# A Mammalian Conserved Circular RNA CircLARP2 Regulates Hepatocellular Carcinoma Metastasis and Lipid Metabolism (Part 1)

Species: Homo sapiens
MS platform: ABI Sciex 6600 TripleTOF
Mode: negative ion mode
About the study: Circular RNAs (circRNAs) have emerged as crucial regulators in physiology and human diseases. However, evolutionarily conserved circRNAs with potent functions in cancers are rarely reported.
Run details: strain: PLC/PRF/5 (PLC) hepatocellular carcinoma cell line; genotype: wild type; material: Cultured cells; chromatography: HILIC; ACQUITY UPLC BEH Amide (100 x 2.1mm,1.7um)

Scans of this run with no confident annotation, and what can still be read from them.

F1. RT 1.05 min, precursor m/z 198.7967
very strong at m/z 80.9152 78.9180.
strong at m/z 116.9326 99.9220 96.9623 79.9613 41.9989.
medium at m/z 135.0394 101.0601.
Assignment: Likely inorganic or metal-containing ion. Estimated probability 0.80. The spectrum may be mixed.

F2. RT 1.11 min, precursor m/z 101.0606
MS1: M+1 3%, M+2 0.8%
very strong at m/z 83.9296 41.0041 [C2HO- (loss of C3H8O)].
Assignment: Likely formula C5H10O2 ([M-H]-, ion C5H9O2-). This scan alone may not settle the call. Estimated probability 0.73.
Structure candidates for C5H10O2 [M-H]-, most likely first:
- 29% isovalerate, CC(C)CC(=O)O
- 8% Pivalic acid, CC(C)(C)C(=O)O
- 63% other

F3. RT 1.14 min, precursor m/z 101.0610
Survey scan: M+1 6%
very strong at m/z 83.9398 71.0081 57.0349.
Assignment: Likely formula C5H10O2 ([M-H]-, ion C5H9O2-). Some main peaks are unassigned, so the spectrum may be mixed.

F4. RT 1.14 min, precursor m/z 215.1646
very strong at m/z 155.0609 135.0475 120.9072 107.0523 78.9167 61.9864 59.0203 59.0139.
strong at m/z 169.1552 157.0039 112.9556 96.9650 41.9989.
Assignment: Ion formula probably C12H23O3-. Some main peaks are unassigned, so the spectrum may be mixed. The spectrum may be mixed.

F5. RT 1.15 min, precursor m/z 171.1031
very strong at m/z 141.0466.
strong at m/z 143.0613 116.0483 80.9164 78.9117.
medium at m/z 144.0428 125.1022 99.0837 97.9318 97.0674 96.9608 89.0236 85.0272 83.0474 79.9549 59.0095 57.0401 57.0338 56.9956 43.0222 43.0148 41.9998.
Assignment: Ion formula C9H15O3-; adduct and structure open. This scan alone may not settle the call. Some main peaks are unassigned, so the spectrum may be mixed. The spectrum may be mixed.

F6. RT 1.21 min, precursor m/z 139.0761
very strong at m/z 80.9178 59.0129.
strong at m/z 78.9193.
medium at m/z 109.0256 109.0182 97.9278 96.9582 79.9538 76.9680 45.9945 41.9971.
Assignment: Likely formula C8H12O2 ([M-H]-, ion C8H11O2-). Some main peaks are unassigned, so the spectrum may be mixed. The spectrum may be mixed.

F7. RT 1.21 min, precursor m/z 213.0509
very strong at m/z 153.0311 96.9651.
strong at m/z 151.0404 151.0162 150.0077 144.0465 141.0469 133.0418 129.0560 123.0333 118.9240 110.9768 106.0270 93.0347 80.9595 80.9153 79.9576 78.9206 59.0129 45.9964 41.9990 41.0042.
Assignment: Losses from the precursor: C2H4O2 to 153.0311. Low-mass fragments fit 59.0129 C2H3O2-, 41.0042 C2HO-. The spectrum may be mixed.

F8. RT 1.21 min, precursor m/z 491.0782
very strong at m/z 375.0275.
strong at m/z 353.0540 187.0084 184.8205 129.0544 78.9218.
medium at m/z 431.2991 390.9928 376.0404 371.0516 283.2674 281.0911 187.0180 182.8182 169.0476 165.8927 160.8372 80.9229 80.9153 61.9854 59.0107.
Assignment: Ranked ion formulas (unconfirmed): C17H19N2O15- (53% of fragment height). The spectrum may be mixed.

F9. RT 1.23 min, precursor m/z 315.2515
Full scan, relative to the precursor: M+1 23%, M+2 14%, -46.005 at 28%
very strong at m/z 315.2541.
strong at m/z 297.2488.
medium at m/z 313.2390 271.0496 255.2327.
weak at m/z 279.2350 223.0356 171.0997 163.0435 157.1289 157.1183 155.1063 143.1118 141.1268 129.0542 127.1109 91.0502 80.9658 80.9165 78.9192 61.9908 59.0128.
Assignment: Ion formula probably C18H35O4-. This scan alone may not settle the call.

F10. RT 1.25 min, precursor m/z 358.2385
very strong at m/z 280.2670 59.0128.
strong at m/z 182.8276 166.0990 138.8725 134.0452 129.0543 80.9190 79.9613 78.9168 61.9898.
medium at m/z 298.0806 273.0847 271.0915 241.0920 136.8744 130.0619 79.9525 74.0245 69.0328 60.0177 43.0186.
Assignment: Ion formula probably C22H32NO3-. Some main peaks are unassigned, so the spectrum may be mixed.

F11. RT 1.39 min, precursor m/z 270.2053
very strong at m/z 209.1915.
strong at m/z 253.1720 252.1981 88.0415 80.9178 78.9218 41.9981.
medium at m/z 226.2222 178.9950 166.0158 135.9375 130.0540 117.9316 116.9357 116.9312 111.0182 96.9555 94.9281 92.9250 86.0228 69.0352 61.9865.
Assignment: Ion formula probably C15H28NO3-. This scan alone may not settle the call.

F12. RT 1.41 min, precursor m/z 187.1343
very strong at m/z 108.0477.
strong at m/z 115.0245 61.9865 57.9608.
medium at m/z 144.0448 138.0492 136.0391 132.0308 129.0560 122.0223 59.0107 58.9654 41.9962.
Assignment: Ion formula probably C10H19O3-. Some main peaks are unassigned, so the spectrum may be mixed. The spectrum may be mixed.

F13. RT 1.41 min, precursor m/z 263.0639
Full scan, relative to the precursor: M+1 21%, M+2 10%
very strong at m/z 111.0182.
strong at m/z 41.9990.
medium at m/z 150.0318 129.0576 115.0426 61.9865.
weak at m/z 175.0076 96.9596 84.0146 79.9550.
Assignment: Ranked ion formulas (unconfirmed): C10H10F3N2O3- (81% of fragment height).

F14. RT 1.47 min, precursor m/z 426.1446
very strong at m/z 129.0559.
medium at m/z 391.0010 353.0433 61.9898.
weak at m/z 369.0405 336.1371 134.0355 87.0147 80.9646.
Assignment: Unknown. The spectrum may be mixed.

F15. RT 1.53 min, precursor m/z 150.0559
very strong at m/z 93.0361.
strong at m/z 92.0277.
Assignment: Ion formula C8H8NO2-; adduct and structure open. This scan alone may not settle the call.

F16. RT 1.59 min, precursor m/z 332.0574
very strong at m/z 134.0485.
medium at m/z 200.0783 [C6H10N5O3- (loss of C5H5ClS)] 180.0283 107.0305.
Assignment: [M+Cl]- of C11H15N5O3S, probably 5'-methylthioadenosine, CSCC1OC(n2cnc3c(N)ncnc32)C(O)C1O. Estimated probability 0.72.
Structure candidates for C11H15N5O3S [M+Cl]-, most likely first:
- 72% 5'-methylthioadenosine, CSCC1OC(n2cnc3c(N)ncnc32)C(O)C1O
- 28% other

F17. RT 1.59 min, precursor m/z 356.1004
very strong at m/z 134.0452 [C4H8NO4-].
medium at m/z 59.0139 [C2H3O2-].
Assignment: [M+CH3COO]- of C11H15N5O3S, probably 5'-methylthioadenosine, CSCC1OC(n2cnc3c(N)ncnc32)C(O)C1O. Estimated probability 0.81. The spectrum may be mixed.
Structure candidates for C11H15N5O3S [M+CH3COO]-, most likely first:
- 81% 5'-methylthioadenosine, CSCC1OC(n2cnc3c(N)ncnc32)C(O)C1O
- 19% other

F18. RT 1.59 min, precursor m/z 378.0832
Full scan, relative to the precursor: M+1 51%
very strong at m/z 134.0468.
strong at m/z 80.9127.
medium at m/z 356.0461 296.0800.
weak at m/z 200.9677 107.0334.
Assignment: No annotation.

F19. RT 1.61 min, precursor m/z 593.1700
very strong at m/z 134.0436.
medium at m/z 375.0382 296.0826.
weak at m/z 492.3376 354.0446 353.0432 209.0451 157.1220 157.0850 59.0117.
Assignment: [2M-H]- of C11H15N5O3S; probably 5'-methylthioadenosine, CSCC1OC(n2cnc3c(N)ncnc32)C(O)C1O or a near isomer. This ion alone may not settle the call. Estimated probability 0.71.

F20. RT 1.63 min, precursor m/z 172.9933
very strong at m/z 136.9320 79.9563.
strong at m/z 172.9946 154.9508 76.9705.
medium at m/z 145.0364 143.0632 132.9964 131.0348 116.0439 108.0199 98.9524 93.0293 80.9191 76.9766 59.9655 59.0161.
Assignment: Ion formula probably C3H7O6S-. The selected precursor is its M+2 isotope peak. The spectrum may be mixed.

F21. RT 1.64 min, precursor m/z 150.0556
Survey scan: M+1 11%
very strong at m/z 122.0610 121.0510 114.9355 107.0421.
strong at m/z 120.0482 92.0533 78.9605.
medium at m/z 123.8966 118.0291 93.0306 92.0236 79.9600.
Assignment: Likely formula C8H9NO2 ([M-H]-, ion C8H8NO2-). Some main peaks are unassigned, so the spectrum may be mixed.

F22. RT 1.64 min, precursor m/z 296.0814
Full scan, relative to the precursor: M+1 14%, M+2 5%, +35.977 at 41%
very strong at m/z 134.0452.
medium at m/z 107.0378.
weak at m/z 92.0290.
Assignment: [M-H]- of C11H15N5O3S; best candidate, uncertain: 5'-methylthioadenosine, CSCC1OC(n2cnc3c(N)ncnc32)C(O)C1O. Estimated probability 0.52.
Structure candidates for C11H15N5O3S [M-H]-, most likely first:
- 52% 5'-methylthioadenosine, CSCC1OC(n2cnc3c(N)ncnc32)C(O)C1O
- 48% other
